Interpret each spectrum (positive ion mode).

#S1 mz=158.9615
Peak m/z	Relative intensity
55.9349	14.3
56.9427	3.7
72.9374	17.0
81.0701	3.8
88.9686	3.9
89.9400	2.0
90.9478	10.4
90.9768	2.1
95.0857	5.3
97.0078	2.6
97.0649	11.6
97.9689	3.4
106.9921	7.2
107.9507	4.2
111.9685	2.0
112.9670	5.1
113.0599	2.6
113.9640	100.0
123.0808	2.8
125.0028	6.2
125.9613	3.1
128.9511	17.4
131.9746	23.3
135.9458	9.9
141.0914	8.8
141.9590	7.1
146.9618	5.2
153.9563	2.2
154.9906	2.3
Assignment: Likely inorganic or metal-containing ion. Retention time: 100 s.

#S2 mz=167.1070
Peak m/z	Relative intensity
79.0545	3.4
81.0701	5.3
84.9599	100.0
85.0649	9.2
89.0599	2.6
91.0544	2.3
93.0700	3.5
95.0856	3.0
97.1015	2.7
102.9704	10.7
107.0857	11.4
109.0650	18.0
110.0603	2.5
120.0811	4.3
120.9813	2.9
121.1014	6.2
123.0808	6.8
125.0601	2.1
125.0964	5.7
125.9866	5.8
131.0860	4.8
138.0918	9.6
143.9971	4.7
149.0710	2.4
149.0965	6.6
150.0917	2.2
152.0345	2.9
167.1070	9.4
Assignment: Likely formula C10H14O2 ([M+H]+, ion C10H15O2+). Much of the strong signal is not assigned to this ion. Retention time: 85 s.

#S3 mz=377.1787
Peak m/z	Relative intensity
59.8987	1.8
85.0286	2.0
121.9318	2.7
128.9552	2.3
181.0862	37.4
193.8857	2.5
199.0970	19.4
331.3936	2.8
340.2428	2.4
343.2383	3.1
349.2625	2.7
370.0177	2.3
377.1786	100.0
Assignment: Ranked ion formulas (unconfirmed): C15H30NaO9+ (46% of fragment height); C21H29O4S+ (46% of fragment height). Small ions: 85.0286 C4H5O2+. Retention time: 94 s.

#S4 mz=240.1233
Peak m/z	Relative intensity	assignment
55.0548	9.5	C4H7+ (loss of C8H11NO4)
59.0496	11.1	C3H7O+ (loss of C9H11NO3)
60.0813	12.6	C3H10N+ (loss of C9H8O4)
83.0494	8.0	C5H7O+ (loss of C7H11NO3)
89.0599	16.6	C4H9O2+ (loss of C8H9NO2)
91.8912	5.1
95.0492	6.9	C6H7O+ (loss of C6H11NO3)
95.0857	6.4	C7H11+ (loss of C5H7NO4)
97.0649	5.9	C6H9O+ (loss of C6H9NO3)
99.0441	9.4	C5H7O2+ (loss of C7H11NO2)
101.0599	16.9	C5H9O2+ (loss of C7H9NO2)
105.0338	6.7	C7H5O+ (loss of C5H13NO3)
109.0649	10.1	C7H9O+ (loss of C5H9NO3)
123.0806	5.6	C8H11O+ (loss of C4H7NO3)
133.0860	6.2	C6H13O3+ (loss of C6H5NO)
135.0444	8.1	C8H7O2+ (loss of C4H11NO2)
135.0807	7.8	C9H11O+ (loss of C3H7NO3)
137.0600	12.1	C8H9O2+ (loss of C4H9NO2)
140.0710	50.6	C7H10NO2+ (loss of C5H8O2)
141.0664	13.0
141.0741	5.6
163.0754	12.1	C10H11O2+ (loss of C2H7NO2)
165.0912	5.2	C10H13O2+ (loss of C2H5NO2)
177.0547	7.4	C10H9O3+ (loss of C2H9NO)
179.1183	10.0
180.1023	6.9	C10H14NO2+ (loss of C2H4O2)
181.0499	13.4	C9H9O4+ (loss of C3H9N)
181.0862	11.1	C10H13O3+ (loss of C2H5NO)
195.1227	7.1
196.0971	4.9	C10H14NO3+ (loss of C2H4O)
205.1227	6.6
208.2524	5.2
212.8289	5.2
223.1071	5.0
224.1653	4.9
240.1233	100.0	C12H18NO4+ (precursor)
Assignment: Ion formula probably C12H18NO4+. Retention time: 88 s.

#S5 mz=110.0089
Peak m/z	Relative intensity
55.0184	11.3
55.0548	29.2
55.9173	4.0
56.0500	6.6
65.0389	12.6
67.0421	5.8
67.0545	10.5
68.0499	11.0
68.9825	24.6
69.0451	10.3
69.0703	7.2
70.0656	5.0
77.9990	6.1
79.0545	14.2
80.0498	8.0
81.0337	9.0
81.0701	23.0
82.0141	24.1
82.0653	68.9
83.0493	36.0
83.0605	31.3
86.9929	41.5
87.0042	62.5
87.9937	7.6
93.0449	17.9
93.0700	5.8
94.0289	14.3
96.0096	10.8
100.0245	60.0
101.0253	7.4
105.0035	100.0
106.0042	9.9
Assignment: Probably not a sample metabolite as such: magnesium adduct ion, MgC3H4NO2+. Retention time: 97 s.

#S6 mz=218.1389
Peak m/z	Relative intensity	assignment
67.0546	9.7	C5H7+ (loss of C5H13NO4)
81.0701	14.2	C6H9+ (loss of C4H11NO4)
85.0650	81.4	C5H9O+ (loss of C5H11NO3)
88.0394	9.7
93.0700	12.1	C7H9+ (loss of C3H11NO4)
95.0493	17.4	C6H7O+ (loss of C4H13NO3)
95.0857	20.7	C7H11+ (loss of C3H9NO4)
97.0650	16.9	C6H9O+ (loss of C4H11NO3)
101.0599	16.5	C5H9O2+ (loss of C5H11NO2)
107.0858	23.9	C8H11+ (loss of C2H9NO4)
109.0651	20.2	C7H9O+ (loss of C3H11NO3)
109.1014	11.8	C8H13+ (loss of C2H7NO4)
111.0807	32.5	C7H11O+ (loss of C3H9NO3)
121.1017	13.0	C9H13+ (loss of CH7NO4)
123.0807	17.7	C8H11O+ (loss of C2H9NO3)
125.0602	18.7	C7H9O2+ (loss of C3H11NO2)
125.0964	20.2	C8H13O+ (loss of C2H7NO3)
126.0918	43.4
131.0860	13.3
137.0602	44.8	C8H9O2+ (loss of C2H11NO2)
137.0965	15.2	C9H13O+ (loss of CH7NO3)
139.1121	12.3	C9H15O+ (loss of CH5NO3)
149.0968	18.1
153.0911	9.7	C9H13O2+ (loss of CH7NO2)
154.0865	10.1	C8H12NO2+ (loss of C2H8O2)
155.0707	12.2	C8H11O3+ (loss of C2H9NO)
155.1072	10.1	C9H15O2+ (loss of CH5NO2)
165.0914	34.1	C10H13O2+ (loss of 2 H2O + NH3)
167.1069	100.0
172.9527	11.8
176.9724	9.7
183.1020	59.7	C10H15O3+ (loss of H2O + NH3)
185.1178	27.1
200.1287	16.6	C10H18NO3+ (loss of H2O)
201.0766	11.3
201.1125	16.4	C10H17O4+ (loss of NH3)
Assignment: Ion formula C10H20NO4+; adduct and structure open. Retention time: 91 s.

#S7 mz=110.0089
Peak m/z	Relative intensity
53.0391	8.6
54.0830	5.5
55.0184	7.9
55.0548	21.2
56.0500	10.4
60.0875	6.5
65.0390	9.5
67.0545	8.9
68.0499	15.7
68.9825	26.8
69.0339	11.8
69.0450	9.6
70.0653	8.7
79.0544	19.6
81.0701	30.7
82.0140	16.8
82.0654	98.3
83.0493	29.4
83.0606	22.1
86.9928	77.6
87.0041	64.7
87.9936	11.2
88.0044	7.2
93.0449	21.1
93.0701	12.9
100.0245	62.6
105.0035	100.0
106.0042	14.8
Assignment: Probably not a sample metabolite as such: magnesium adduct ion, MgC3H4NO2+. Retention time: 86 s.

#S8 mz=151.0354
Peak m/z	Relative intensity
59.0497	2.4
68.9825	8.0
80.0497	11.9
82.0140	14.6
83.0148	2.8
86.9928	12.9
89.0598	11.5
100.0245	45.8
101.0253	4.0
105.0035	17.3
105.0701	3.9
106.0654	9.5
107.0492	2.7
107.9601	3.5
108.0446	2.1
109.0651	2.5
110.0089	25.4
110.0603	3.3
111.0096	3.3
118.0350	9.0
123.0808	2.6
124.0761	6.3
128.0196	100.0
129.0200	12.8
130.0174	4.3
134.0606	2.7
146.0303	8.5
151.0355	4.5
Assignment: Probably not a sample metabolite as such: magnesium adduct ion, MgC5H7N2O2+. Retention time: 94 s.

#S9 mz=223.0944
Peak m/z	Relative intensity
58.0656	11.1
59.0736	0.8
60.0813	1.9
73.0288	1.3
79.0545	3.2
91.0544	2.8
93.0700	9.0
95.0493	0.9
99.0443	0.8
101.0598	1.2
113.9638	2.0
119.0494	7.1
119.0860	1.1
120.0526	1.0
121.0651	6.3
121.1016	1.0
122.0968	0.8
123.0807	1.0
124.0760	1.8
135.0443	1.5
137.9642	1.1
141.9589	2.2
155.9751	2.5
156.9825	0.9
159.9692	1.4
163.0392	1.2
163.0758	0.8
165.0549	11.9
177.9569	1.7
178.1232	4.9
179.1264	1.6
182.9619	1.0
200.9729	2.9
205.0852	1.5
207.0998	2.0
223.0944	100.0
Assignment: Likely formula C10H16O4 ([M+Na]+, ion C10H16NaO4+). Retention time: 101 s.

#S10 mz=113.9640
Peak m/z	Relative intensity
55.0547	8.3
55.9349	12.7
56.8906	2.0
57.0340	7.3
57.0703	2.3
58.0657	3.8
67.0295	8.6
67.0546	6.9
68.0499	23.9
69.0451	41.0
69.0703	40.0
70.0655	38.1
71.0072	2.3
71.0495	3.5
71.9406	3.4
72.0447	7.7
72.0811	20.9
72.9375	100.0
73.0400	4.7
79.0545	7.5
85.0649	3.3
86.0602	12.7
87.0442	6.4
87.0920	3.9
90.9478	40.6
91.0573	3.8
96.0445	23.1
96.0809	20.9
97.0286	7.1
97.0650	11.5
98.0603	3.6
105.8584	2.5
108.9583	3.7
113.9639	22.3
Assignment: Probably not a sample metabolite as such: iron adduct ion, FeC2H4NO+. Retention time: 95 s.

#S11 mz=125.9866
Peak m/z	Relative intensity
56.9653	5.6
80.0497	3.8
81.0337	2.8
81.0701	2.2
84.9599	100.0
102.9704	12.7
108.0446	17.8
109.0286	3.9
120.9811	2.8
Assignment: Probably not a sample metabolite as such: calcium adduct ion, CaC3H4NO2+. Retention time: 99 s.

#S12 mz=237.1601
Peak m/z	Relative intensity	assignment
58.0656	1.4	C3H8N+ (loss of C10H13NO2)
66.9231	0.5
72.0811	0.7	C4H10N+ (loss of C9H11NO2)
83.9098	0.6
86.0966	2.2	C5H12N+ (loss of C8H9NO2)
87.0442	2.3	C4H7O2+ (loss of C9H14N2)
89.0599	1.5
90.9768	2.1
95.0494	0.6	C6H7O+ (loss of C7H14N2O)
97.0650	0.8	C6H9O+ (loss of C7H12N2O)
101.0598	2.4	C5H9O2+ (loss of C8H12N2)
105.0337	2.8	C7H5O+ (loss of C6H16N2O)
107.0859	0.7	C8H11+ (loss of C5H10N2O2)
111.0806	0.7	C7H11O+ (loss of C6H10N2O)
123.8760	0.8
124.0759	0.8	C7H10NO+ (loss of C6H11NO)
125.0967	0.8	C8H13O+ (loss of C5H8N2O)
126.1280	1.5	C8H16N+ (loss of C5H5NO2)
137.0607	0.8	C8H9O2+ (loss of C5H12N2)
137.1079	3.7	C8H13N2+ (loss of C5H8O2)
138.1108	1.1
148.9375	0.6
151.1233	11.4	C9H15N2+ (loss of C4H6O2)
152.1268	1.1
155.1071	0.8	C9H15O2+ (loss of C4H6N2)
161.0599	1.1
163.0755	1.1	C10H11O2+ (loss of C3H10N2)
178.0865	4.1	C10H12NO2+ (loss of C3H9N)
179.0703	2.4
220.0947	2.0
237.1600	100.0	C13H21N2O2+ (precursor)
Assignment: Ion formula probably C13H21N2O2+. Retention time: 92 s.

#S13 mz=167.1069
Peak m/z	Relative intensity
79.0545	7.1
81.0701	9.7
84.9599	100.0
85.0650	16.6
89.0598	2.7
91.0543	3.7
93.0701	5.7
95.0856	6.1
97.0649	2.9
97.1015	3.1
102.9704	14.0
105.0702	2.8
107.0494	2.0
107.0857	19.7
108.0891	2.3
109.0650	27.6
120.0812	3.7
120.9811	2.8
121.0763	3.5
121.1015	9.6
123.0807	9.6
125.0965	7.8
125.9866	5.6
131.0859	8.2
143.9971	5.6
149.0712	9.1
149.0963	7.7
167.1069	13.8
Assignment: Likely formula C10H14O2 ([M+H]+, ion C10H15O2+). Much of the strong signal is not assigned to this ion. Retention time: 96 s.

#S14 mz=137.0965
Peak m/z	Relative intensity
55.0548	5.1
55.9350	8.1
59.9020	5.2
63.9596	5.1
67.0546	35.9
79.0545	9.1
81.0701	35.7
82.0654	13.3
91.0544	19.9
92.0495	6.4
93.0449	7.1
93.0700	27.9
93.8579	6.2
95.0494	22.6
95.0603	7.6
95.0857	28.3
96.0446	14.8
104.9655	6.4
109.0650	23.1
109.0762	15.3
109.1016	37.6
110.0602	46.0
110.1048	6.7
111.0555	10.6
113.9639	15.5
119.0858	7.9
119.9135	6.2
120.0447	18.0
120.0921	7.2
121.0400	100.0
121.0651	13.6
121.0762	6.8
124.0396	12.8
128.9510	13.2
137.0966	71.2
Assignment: Ion formula probably C9H13O+. Retention time: 101 s.

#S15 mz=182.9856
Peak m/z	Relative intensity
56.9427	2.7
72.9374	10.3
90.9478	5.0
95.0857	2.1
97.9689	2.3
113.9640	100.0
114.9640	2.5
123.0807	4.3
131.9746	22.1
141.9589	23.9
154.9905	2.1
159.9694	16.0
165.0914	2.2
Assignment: Likely inorganic or metal-containing ion. Retention time: 95 s.

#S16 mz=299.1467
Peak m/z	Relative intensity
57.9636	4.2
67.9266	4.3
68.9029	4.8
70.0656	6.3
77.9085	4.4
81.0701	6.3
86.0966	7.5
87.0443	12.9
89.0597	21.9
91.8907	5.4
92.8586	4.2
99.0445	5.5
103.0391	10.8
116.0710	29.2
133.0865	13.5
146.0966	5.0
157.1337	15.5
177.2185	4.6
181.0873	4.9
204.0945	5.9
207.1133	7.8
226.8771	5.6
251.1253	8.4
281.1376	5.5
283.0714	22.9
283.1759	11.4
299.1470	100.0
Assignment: Small ions: 157.1337 C8H17N2O+, 146.0966 C10H12N+, 133.0865 C6H13O3+, 116.0710 C5H10NO2+, 103.0391 C4H7O3+, 99.0445 C5H7O2+, 89.0597 C4H9O2+, 87.0443 C4H7O2+, 86.0966 C5H12N+, 81.0701 C6H9+, 70.0656 C4H8N+. Often a marker: 133.0865 (polyethylene glycol unit), 89.0597 (polyethylene glycol unit), 86.0966 (leucine or isoleucine immonium); isomers are possible. Retention time: 96 s.

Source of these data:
Sample origin: Homo sapiens
Acquired on: Q Exactive
Study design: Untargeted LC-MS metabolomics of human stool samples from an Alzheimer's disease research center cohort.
Sample: material: stool
Study: U19 Stanford ADRC Samples
